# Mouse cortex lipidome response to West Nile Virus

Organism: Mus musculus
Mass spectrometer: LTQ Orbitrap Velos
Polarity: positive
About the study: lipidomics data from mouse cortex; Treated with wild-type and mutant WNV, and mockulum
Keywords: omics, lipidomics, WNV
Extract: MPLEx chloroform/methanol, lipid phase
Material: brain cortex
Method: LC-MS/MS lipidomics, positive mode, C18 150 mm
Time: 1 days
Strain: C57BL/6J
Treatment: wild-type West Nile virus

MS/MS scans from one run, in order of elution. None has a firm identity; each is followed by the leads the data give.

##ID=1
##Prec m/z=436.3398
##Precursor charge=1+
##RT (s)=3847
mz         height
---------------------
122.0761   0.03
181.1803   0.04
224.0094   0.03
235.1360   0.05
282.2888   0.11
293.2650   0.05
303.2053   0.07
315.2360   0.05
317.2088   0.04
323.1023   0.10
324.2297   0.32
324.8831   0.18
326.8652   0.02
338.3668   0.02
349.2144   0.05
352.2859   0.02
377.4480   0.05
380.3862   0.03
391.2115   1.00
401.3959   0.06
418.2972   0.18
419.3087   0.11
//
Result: Ion formula probably C26H46NO4+. A better scan would help confirm this. Much of the strong signal is not assigned to this ion.

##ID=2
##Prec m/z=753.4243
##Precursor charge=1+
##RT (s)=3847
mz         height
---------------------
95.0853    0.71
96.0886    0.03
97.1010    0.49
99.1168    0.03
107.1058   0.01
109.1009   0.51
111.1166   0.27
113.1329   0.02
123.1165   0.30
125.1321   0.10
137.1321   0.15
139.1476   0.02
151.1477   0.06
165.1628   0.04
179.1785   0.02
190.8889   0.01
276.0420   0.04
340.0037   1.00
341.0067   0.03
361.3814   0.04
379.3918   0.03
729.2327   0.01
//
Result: Small ions: 151.1477 C11H19+, 137.1321 C10H17+, 125.1321 C9H17+, 123.1165 C9H15+, 111.1166 C8H15+, 109.1009 C8H13+, 97.1010 C7H13+, 95.0853 C7H11+. Formula: undetermined. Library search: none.

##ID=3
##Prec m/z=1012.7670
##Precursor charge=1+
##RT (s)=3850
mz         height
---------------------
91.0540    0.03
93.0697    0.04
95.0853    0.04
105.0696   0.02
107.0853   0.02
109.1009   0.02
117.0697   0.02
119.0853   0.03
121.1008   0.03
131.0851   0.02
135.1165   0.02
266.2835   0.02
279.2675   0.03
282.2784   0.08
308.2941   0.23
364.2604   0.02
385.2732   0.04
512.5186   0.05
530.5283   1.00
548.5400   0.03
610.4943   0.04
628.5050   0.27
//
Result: Ion formula probably C61H107NO8P+. Another ion of the same compound would help confirm this. Much of the strong signal is not assigned to this ion.
